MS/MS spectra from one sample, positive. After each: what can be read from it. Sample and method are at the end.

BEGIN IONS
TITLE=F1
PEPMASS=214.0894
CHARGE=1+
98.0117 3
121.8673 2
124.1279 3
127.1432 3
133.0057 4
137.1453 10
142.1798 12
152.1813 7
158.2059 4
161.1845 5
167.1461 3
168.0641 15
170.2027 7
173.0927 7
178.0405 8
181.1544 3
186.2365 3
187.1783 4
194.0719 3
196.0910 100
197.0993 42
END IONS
Tentative composition C10H16NO2S+. Much of the strong signal is not assigned to this ion. RT 36 s.

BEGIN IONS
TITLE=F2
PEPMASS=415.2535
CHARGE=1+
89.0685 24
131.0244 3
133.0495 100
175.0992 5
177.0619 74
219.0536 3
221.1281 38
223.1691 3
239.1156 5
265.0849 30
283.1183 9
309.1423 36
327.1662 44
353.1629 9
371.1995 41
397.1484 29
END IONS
The ion is C18H39O10+. A better scan would help confirm this. RT 139 s.

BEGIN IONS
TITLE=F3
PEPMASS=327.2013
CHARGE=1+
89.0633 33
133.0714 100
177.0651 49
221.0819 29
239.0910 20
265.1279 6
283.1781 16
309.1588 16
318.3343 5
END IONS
Tentative composition C14H31O8+. A better scan would help confirm this. Much of the strong signal is not assigned to this ion. RT 144 s.

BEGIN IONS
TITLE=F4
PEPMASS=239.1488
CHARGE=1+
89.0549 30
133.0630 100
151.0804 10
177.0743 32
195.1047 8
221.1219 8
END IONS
The ion is C10H23O6+. A better scan would help confirm this. Much of the strong signal is not assigned to this ion. RT 140 s.

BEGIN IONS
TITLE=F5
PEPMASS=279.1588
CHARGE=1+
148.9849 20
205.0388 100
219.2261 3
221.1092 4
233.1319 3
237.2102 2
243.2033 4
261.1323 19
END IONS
The ion is C16H23O4+. A better scan would help confirm this. Much of the strong signal is not assigned to this ion. RT 124 s.

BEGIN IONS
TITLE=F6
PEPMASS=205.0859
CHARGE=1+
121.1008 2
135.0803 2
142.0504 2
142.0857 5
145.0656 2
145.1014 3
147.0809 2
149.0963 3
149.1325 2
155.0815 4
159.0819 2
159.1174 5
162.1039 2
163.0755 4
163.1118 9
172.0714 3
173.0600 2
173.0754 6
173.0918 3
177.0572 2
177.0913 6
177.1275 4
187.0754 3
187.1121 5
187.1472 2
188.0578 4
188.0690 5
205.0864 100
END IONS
Tentative composition C12H13O3+. RT 130 s.

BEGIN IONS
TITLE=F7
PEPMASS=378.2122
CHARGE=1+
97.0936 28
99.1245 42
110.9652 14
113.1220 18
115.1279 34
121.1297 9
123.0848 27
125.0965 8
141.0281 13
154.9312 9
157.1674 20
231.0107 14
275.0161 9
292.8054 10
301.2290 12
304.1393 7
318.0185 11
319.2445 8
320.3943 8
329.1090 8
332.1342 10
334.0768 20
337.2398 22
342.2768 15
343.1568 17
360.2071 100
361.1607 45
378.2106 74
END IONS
The ion is C17H32NO8+. A better scan would help confirm this. Much of the strong signal is not assigned to this ion. RT 46 s.

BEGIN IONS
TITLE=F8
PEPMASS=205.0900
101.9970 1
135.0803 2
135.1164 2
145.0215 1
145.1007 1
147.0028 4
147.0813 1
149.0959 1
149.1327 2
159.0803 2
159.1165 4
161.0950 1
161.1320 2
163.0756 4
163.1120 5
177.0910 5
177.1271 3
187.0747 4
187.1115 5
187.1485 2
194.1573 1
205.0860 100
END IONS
Small ions: 159.1165 C12H15+, 145.1007 C11H13+. RT 106 s.

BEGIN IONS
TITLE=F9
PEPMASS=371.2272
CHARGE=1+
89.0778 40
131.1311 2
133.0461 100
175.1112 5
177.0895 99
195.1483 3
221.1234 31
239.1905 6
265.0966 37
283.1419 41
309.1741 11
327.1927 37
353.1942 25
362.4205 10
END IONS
The ion is C16H35O9+. A better scan would help confirm this. Much of the strong signal is not assigned to this ion. RT 150 s.

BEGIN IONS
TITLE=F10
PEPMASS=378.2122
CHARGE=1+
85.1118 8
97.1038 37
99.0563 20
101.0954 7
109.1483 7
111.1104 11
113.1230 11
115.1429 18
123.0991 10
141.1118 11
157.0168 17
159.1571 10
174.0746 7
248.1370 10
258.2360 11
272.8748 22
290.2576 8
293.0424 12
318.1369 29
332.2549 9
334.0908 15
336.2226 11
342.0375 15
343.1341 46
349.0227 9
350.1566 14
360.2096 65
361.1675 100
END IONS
Tentative composition C17H32NO8+. A better scan would help confirm this. Much of the strong signal is not assigned to this ion. RT 108 s.

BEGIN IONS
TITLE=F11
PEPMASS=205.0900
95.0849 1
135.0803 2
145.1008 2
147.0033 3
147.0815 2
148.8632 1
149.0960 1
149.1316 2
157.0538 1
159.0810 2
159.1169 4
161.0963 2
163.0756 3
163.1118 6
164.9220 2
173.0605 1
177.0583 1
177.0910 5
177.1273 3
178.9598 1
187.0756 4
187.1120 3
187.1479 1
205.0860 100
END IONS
Precursor loses C2H4 to 177.0583. Small ions: 145.1008 C11H13+. RT 72 s.

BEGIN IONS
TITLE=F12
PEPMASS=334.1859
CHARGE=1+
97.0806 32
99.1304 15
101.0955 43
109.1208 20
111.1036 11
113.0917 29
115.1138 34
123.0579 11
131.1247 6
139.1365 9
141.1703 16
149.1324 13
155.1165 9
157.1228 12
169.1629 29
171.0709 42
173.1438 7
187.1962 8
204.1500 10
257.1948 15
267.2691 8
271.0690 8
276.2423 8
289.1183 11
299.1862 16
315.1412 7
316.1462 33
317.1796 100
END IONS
Small ions: 157.1228 C9H17O2+. RT 118 s.

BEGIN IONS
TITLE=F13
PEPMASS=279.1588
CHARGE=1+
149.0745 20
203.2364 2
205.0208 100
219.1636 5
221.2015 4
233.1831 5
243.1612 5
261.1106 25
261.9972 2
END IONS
The ion is C16H23O4+. A better scan would help confirm this. Much of the strong signal is not assigned to this ion. RT 89 s.

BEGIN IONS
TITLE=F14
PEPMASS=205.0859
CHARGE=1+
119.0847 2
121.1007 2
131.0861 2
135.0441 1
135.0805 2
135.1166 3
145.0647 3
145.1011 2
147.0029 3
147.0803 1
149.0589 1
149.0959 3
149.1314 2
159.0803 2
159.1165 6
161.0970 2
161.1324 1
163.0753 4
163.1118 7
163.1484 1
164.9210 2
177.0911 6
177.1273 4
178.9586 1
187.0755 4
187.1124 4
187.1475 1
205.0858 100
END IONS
Tentative composition C12H13O3+. A better scan would help confirm this. RT 95 s.

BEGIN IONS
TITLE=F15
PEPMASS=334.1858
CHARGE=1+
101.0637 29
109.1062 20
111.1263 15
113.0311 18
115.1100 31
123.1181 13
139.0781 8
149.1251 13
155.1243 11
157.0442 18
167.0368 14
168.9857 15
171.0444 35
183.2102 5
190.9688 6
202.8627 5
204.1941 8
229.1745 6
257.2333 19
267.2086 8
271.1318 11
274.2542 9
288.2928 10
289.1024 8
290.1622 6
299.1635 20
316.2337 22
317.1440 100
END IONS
Tentative composition C15H28NO7+. A better scan would help confirm this. Much of the strong signal is not assigned to this ion. RT 81 s.

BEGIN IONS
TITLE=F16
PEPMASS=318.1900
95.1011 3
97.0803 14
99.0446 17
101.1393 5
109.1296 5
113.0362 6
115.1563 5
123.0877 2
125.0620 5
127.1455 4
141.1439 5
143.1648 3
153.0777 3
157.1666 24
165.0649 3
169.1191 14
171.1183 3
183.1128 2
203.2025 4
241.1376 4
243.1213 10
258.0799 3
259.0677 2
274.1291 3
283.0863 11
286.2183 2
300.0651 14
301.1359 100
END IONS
The ion is C15H28NO6+. A better scan would help confirm this. Much of the strong signal is not assigned to this ion. RT 110 s.

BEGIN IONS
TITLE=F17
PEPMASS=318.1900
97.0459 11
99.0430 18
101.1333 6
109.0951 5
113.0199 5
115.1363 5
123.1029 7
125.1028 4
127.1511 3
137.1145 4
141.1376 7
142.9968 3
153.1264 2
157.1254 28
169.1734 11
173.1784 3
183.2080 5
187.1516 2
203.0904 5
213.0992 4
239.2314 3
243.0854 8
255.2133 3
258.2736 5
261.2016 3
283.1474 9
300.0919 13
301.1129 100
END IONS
The ion is C15H28NO6+. A better scan would help confirm this. Much of the strong signal is not assigned to this ion. RT 84 s.

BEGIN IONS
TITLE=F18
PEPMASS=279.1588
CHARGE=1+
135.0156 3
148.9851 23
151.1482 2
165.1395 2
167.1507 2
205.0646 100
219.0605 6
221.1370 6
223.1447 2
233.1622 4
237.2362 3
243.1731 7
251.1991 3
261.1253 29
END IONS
The ion is C16H23O4+. A better scan would help confirm this. Much of the strong signal is not assigned to this ion. RT 39 s.

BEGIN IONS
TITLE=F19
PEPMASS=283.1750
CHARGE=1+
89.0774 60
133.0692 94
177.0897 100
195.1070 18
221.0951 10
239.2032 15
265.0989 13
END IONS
The ion is C12H27O7+. A better scan would help confirm this. Much of the strong signal is not assigned to this ion. RT 138 s.

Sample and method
Acquired on: LTQ Velos ETD
Method: lipidomics LC-MS/MS positive mode
Run type: pooled QC
Dataset: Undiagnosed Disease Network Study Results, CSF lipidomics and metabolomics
